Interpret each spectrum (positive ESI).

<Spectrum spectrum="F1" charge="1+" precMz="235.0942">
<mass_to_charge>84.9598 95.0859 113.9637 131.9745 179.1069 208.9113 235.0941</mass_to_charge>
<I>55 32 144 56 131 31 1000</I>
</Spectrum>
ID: Ion formula probably C11H16NaO4+. Another ion of the same compound would help confirm this. Retention time: 8.4 min.

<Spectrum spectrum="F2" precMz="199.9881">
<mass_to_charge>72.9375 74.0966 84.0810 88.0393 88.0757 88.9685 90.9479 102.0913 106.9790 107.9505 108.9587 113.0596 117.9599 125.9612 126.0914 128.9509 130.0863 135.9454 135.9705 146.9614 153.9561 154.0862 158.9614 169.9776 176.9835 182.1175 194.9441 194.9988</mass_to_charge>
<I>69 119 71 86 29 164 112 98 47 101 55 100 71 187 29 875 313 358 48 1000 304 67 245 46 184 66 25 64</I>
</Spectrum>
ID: Reads as inorganic or metal-containing ion. Retention time: 8.4 min.

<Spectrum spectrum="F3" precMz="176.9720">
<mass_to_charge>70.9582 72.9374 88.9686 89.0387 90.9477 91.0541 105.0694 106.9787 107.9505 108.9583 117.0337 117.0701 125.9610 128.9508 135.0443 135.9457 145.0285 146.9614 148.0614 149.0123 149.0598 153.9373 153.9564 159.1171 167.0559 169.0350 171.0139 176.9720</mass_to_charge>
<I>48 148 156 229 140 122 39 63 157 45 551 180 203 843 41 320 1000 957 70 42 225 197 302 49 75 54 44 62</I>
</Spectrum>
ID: Likely iron adduct ion: FeC4H6N2ONa+. Retention time: 8.5 min.

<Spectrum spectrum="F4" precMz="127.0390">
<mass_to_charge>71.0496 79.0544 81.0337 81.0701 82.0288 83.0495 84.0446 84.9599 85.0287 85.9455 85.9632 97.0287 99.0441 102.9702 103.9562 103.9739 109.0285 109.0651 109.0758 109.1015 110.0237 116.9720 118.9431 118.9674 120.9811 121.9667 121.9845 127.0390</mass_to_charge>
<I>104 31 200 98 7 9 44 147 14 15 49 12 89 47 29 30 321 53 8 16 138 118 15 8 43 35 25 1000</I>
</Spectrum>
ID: Ion formula C6H7O3+; adduct and structure open. A better scan would help confirm this. Retention time: 8.5 min.

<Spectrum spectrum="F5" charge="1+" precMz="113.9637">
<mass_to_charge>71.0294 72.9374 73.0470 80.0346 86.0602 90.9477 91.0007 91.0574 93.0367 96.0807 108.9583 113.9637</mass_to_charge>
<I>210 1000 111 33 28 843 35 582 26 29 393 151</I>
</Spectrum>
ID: Likely iron adduct ion: FeC2H4NO+. Retention time: 8.6 min.

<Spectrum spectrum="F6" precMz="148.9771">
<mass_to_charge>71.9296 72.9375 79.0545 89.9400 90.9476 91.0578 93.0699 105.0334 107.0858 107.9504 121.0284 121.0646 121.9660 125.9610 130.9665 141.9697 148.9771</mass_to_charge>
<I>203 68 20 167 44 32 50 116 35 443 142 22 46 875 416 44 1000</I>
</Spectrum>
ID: Likely iron adduct ion: FeC2H7NO3+. Retention time: 8.6 min.

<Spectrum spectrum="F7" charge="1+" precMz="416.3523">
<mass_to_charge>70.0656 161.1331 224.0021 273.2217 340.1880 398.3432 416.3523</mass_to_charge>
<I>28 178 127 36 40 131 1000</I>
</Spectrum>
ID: [M+H]+ of C27H45NO2; best candidate, uncertain: Tomatidine, CC1CCC2(NC1)OC1CC3C4CCC5CC(O)CCC5(C)C4CCC3(C)C1C2C. Likely class: Steroids and steroid derivatives. Retention time: 8.6 min.
Possible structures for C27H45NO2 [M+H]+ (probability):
- Tomatidine, CC1CCC2(NC1)OC1CC3C4CCC5CC(O)CCC5(C)C4CCC3(C)C1C2C 0.56
- CC1C2C(CC3C4CCC5CC(O)CCC5(C)C4CCC32C)OC12CCCCN2C 0.06
- none of these 0.38
Fragment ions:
- 416.3523 = C27H46NO2+ (precursor)
- 398.3432 = C27H44NO+
- 273.2217 = C19H29O+
- 161.1331 = C12H17+
- 70.0656 = C4H8N+

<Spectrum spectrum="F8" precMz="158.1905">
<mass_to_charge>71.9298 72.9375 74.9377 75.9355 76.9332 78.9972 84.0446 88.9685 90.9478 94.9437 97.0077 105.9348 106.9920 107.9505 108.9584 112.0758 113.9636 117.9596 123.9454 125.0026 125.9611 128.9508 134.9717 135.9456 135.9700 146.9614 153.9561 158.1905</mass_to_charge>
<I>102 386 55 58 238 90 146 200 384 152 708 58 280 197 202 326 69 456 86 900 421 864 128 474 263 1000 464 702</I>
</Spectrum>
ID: Unassigned. Retention time: 8.6 min.

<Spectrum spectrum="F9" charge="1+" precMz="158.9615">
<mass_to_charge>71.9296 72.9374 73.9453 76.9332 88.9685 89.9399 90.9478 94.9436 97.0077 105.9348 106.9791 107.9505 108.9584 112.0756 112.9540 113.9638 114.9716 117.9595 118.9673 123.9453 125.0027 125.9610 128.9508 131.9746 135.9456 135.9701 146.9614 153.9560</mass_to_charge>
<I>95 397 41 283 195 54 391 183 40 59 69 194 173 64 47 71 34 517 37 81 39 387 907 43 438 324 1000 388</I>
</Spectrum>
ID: Reads as inorganic or metal-containing ion. Retention time: 8.7 min.

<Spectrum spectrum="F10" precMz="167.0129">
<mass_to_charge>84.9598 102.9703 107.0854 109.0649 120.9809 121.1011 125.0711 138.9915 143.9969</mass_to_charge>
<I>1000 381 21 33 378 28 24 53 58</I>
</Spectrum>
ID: Reads as inorganic or metal-containing ion. Retention time: 8.7 min.

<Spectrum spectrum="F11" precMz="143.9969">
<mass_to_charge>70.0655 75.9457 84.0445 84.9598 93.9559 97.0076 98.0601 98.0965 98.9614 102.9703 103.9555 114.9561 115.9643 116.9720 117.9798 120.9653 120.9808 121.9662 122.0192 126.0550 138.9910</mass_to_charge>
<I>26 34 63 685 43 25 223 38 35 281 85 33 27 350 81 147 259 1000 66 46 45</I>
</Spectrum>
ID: Reads as inorganic or metal-containing ion. Retention time: 8.7 min.

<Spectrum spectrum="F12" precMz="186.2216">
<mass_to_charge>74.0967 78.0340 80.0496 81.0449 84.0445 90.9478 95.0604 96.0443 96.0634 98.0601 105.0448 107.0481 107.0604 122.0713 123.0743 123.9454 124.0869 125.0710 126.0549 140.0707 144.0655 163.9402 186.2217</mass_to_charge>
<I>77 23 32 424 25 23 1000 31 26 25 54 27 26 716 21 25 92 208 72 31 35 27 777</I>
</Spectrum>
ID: Ion formula probably C12H28N+. Some main peaks are unassigned, so the spectrum may be mixed. Retention time: 8.8 min.

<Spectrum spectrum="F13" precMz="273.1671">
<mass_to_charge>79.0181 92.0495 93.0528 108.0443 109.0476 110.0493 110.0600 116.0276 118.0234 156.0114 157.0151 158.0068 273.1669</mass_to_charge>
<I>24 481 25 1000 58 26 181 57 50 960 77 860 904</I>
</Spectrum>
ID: Ion formula C12H26NaO5+; adduct and structure open. Another ion of the same compound would help confirm this. Some main peaks are unassigned, so the spectrum may be mixed. Retention time: 8.8 min.

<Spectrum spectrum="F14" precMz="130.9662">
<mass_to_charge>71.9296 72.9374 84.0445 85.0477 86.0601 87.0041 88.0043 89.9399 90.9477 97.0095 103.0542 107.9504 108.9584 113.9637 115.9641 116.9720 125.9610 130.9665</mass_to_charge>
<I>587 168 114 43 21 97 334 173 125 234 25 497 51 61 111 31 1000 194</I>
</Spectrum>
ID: Reads as inorganic or metal-containing ion. Retention time: 8.8 min.

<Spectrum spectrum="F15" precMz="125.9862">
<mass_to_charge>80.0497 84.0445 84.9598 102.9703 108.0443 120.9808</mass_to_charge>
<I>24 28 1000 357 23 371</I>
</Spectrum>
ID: Likely calcium adduct ion: CaC3H4NO2+. Retention time: 8.8 min.

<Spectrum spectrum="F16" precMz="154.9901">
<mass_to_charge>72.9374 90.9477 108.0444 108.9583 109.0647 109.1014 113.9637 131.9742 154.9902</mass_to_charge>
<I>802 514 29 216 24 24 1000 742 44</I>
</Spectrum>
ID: Reads as inorganic or metal-containing ion. Retention time: 8.8 min.

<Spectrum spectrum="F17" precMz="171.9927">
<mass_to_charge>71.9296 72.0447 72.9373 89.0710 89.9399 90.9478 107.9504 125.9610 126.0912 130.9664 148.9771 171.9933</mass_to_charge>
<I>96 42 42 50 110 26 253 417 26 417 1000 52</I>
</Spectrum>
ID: Likely iron adduct ion: FeC4H8N2O2+. Retention time: 8.8 min.

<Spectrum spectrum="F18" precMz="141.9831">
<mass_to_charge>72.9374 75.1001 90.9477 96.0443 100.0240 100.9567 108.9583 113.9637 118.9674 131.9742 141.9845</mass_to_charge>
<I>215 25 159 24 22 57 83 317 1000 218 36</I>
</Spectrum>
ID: Reads as inorganic or metal-containing ion. Retention time: 8.8 min.

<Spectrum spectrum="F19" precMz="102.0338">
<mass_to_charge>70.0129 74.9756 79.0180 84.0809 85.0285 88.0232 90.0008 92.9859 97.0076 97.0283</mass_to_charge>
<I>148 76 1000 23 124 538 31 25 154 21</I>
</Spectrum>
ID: No annotation. Retention time: 8.9 min.

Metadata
Acquired on: Q Exactive
Sample metadata: method: Scherzo column, positive ESI, Q Exactive; run type: pooled QC
Dataset: Tomato Endophyte Positive Mode
